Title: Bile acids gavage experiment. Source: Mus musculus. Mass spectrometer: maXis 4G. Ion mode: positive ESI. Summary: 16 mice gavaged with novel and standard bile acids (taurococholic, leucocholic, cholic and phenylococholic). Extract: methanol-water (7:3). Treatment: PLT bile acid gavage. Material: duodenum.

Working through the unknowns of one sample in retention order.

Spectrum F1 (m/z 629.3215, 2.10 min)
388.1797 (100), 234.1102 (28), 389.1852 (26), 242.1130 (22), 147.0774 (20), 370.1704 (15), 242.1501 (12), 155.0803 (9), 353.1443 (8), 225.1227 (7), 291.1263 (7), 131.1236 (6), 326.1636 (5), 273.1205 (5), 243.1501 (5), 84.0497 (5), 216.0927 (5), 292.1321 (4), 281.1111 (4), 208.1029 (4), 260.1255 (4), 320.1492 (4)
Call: Likely formula C26H44N8O10 ([M+H]+, ion C26H45N8O10+). Estimated probability 0.74.
Peaks: m/z 147.0774 C5H11N2O3+; m/z 242.1130 C10H16N3O4+; m/z 242.1501 C11H20N3O3+; m/z 243.1501 C15H19N2O+; m/z 388.1797 C10H26N7O9+

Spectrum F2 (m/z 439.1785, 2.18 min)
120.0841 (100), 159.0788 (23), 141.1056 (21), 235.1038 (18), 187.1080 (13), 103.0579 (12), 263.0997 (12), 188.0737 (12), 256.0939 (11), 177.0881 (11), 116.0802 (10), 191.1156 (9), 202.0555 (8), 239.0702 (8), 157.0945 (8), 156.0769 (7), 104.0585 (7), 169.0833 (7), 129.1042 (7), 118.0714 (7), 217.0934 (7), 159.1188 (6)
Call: Ion formula probably C19H27N4O8+. Much of the strong signal is not assigned to this ion.

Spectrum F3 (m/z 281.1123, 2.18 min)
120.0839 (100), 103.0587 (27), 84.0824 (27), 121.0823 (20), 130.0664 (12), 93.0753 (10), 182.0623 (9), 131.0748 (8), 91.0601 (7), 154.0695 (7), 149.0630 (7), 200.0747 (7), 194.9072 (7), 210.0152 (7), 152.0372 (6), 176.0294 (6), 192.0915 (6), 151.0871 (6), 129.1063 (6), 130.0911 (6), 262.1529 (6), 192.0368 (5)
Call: Ion formula probably C13H17N2O5+. Much of the strong signal is not assigned to this ion.

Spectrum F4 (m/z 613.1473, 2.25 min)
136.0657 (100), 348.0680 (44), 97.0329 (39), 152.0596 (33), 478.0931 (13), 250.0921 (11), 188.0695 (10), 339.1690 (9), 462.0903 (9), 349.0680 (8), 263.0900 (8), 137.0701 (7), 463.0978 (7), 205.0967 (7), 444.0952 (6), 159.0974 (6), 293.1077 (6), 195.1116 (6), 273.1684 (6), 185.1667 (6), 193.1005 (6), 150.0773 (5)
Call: Tentatively Nc1nc2c(ncn2C2OC(CO)C(O)C2OP(=O)(O)OCC2OC(n3cnc4c(N)ncnc43)C(O)C2O)c(=O)[nH]1 or a related isomer (C20H25N10O11P, [M+H]+). Estimated probability 0.50.
Peaks: m/z 185.1667 C10H21N2O+
Structure candidates for C20H25N10O11P [M+H]+, most likely first: Nc1nc2c(ncn2C2OC(COP(=O)(O)OC3C(CO)OC(n4cnc5c(N)ncnc54)C3O)C(O)C2O)c(=O)[nH]1: 20%; Nc1nc2c(ncn2C2OC(CO)C(OP(=O)(O)OCC3OC(n4cnc5c(N)ncnc54)C(O)C3O)C2O)c(=O)[nH]1: 17%; Nc1nc2c(ncn2C2OC(CO)C(O)C2OP(=O)(O)OCC2OC(n3cnc4c(N)ncnc43)C(O)C2O)c(=O)[nH]1: 14%; COC1OC(n2cnc3c(N)ncnc32)C(O)C1OP(=O)(O)OCC1OC(n2cnc3c(=O)[nH]c(N)nc32)C(O)C1O: 4%; COC1OC(n2cnc3c(=O)[nH]c(N)nc32)C(O)C1OP(=O)(O)OCC1OC(n2cnc3c(N)ncnc32)C(O)C1O: 4%; other: 41%

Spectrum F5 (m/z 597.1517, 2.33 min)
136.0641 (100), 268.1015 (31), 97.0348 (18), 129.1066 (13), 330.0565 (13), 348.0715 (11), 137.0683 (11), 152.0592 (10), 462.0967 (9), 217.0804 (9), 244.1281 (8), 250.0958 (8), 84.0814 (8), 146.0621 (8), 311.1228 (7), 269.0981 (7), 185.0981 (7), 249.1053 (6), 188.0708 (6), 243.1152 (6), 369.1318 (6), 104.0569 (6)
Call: Tentatively Nc1ncnc2c1ncn2C1OC(COP(=O)(O)OC2C(CO)OC(n3cnc4c(N)ncnc43)C2O)C(O)C1O or a related isomer (C20H25N10O10P, [M+H]+). Estimated probability 0.50.
Peaks: m/z 84.0814 C5H10N+; m/z 462.0967 C17H17N7O7P+
Structure candidates for C20H25N10O10P [M+H]+, most likely first: Nc1ncnc2c1ncn2C1OC(COP(=O)(O)OC2C(CO)OC(n3cnc4c(N)ncnc43)C2O)C(O)C1O: 34%; Nc1ncnc2c1ncn2C1OC(COP(=O)(O)OCC2OC(n3cnc4c(N)ncnc43)C(O)C2O)C(O)C1O: 12%; Nc1ncnc2c1ncn2C1OC(COP(=O)(O)OC2C(O)C(CO)OC2n2cnc3c(N)ncnc32)C(O)C1O: 9%; other: 45%

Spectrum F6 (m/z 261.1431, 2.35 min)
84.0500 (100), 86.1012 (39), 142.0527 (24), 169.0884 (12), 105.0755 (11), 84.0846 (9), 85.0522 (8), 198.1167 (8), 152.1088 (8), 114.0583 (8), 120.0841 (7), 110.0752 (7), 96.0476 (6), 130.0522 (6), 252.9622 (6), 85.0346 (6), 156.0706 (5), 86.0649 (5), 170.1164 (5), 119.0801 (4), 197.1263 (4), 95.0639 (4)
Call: Ion formula probably C11H21N2O5+. Much of the strong signal is not assigned to this ion.

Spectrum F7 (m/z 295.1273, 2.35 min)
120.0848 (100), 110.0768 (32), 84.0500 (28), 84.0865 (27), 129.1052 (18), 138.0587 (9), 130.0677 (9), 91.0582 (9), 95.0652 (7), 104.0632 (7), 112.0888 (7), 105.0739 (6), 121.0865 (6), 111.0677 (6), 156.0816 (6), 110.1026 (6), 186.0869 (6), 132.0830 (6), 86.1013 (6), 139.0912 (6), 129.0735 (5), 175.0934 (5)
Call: Ion formula probably C14H19N2O5+. Much of the strong signal is not assigned to this ion.

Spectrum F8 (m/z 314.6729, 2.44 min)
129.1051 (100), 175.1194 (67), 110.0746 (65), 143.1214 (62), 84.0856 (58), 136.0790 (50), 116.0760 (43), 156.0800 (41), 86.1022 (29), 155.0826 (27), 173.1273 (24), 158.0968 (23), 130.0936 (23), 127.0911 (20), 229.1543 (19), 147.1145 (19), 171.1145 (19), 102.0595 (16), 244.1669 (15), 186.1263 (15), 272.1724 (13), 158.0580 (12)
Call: Unassigned.

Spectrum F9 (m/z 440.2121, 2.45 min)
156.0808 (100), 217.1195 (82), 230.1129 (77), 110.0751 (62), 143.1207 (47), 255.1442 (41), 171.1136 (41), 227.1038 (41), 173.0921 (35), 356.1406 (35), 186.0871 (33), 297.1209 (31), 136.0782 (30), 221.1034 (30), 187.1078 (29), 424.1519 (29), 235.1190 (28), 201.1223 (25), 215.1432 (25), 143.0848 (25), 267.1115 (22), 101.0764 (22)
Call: By mass alone: 156.0808 C11H10N+.

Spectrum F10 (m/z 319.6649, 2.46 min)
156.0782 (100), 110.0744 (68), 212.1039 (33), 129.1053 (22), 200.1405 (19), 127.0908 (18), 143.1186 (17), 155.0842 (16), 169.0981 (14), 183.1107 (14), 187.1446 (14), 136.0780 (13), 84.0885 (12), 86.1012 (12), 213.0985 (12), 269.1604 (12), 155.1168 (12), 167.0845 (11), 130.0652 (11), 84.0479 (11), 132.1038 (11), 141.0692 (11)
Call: Unknown.

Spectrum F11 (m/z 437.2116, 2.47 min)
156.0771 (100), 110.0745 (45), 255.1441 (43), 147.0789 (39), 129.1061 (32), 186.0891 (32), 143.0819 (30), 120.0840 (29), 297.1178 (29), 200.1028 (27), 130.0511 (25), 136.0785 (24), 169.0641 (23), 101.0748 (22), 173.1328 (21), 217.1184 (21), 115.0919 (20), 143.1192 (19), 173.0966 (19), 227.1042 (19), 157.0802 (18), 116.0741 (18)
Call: By mass alone: 173.1328 C13H17+, 143.1192 C7H15N2O+.

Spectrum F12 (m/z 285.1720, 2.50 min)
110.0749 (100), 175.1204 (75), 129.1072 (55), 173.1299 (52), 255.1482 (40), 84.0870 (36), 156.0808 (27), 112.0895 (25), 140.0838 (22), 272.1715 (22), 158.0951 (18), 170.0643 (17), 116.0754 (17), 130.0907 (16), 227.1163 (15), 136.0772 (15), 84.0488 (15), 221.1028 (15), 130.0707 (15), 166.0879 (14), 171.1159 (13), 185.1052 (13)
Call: By mass alone: 156.0808 C11H10N+, 136.0772 C8H10NO+. Commonly read as 136.0772 (tyrosine immonium), though other structures fit.

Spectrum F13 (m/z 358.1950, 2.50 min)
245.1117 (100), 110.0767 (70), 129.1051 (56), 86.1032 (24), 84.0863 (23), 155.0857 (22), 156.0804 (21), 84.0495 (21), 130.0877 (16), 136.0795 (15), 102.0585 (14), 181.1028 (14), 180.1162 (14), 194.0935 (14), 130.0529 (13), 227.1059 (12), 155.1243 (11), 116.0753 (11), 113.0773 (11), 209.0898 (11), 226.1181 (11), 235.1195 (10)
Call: By mass alone: 155.0857 C12H11+, 130.0877 C6H12NO2+.

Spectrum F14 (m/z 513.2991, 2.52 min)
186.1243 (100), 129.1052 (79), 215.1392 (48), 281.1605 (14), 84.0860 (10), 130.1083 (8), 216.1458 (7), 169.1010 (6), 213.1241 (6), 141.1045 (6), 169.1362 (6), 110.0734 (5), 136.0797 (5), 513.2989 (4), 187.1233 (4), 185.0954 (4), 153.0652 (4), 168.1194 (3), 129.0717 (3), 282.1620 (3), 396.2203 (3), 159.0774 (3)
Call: Likely formula C23H40N6O7 ([M+H]+, ion C23H41N6O7+). Estimated probability 0.79.
Peaks: m/z 169.1010 C13H13+; m/z 186.1243 C8H16N3O2+; m/z 213.1241 C10H17N2O3+; m/z 215.1392 C10H19N2O3+; m/z 216.1458 C8H18N5O2+; m/z 513.2989 C23H41N6O7+ (precursor)
Structure candidates for C23H40N6O7 [M+H]+, most likely first: CC(=O)NC(C)C(=O)NCC(=O)NC(CCCCN)C(=O)N1CCCC1C(=O)NC(C(=O)O)C(C)C (in silico): 13%; other: 87%

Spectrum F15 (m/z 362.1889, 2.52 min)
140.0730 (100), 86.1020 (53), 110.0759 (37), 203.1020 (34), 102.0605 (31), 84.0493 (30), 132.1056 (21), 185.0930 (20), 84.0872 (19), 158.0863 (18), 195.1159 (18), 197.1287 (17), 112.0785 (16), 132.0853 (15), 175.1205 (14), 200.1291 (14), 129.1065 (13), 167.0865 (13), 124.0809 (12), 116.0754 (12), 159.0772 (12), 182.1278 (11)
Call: Ion formula probably C15H28N3O7+. Another ion of the same compound would help confirm this. Much of the strong signal is not assigned to this ion.

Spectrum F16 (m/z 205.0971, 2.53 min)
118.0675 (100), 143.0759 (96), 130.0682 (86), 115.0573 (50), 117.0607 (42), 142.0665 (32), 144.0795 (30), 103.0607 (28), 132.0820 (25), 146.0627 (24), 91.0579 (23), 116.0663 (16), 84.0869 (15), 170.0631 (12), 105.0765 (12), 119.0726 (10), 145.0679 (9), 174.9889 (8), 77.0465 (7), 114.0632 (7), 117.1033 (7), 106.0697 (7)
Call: By mass alone: 142.0665 C10H8N+, 132.0820 C9H10N+, 117.1033 C5H13N2O+.

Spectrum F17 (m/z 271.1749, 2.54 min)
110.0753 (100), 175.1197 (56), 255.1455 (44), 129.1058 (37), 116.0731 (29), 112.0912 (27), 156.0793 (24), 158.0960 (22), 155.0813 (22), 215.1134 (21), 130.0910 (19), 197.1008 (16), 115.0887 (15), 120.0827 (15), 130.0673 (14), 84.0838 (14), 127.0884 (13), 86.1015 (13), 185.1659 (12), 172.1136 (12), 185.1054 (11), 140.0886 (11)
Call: Neutral losses: C4H8 to 215.1134.

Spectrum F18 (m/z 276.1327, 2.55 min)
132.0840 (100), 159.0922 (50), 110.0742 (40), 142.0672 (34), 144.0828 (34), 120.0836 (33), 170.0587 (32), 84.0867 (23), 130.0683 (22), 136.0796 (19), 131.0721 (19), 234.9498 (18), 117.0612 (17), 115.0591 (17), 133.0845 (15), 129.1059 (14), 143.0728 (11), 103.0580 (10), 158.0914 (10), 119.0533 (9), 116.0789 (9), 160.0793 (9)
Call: Ion formula probably C14H18N3O3+. Much of the strong signal is not assigned to this ion.

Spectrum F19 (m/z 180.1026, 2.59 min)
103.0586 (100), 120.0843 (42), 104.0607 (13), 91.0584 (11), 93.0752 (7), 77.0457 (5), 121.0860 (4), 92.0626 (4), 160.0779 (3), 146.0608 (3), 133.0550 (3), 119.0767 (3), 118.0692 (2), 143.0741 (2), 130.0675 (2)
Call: Ranked ion formulas (unconfirmed): C7H18NO2S+ (61% of fragment height).

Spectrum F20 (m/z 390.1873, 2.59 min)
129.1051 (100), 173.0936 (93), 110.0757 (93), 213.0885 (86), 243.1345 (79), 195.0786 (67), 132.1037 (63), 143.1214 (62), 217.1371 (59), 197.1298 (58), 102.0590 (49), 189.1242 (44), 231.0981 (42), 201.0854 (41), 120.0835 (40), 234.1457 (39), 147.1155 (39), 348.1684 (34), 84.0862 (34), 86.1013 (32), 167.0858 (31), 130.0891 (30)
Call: Likely formula C16H27N3O8 ([M+H]+, ion C16H28N3O8+). This scan alone may not settle the call. Estimated probability 0.75.
Peaks: m/z 167.0858 C13H11+; m/z 173.0936 C7H13N2O3+; m/z 189.1242 C8H17N2O3+; m/z 197.1298 C10H17N2O2+; m/z 213.0885 C9H13N2O4+; m/z 231.0981 C9H15N2O5+; m/z 234.1457 C9H20N3O4+; m/z 243.1345 C11H19N2O4+; m/z 348.1684 C15H26NO8+

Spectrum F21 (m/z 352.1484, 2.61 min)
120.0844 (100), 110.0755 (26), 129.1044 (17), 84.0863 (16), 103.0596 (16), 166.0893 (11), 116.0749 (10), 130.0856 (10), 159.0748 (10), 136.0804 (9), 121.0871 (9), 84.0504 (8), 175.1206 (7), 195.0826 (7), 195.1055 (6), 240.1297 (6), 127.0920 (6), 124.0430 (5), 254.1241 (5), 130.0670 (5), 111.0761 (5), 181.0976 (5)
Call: Composition C16H22N3O6+; not identified further. This scan alone may not settle the call. Much of the strong signal is not assigned to this ion.

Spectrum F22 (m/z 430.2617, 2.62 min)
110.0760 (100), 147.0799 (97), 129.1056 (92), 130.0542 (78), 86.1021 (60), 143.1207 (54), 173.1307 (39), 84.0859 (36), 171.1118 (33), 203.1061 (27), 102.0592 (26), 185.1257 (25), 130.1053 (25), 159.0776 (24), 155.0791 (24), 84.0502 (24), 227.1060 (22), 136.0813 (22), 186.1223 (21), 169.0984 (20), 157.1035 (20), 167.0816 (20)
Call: Ion formula probably C19H36N5O6+. This scan alone may not settle the call.
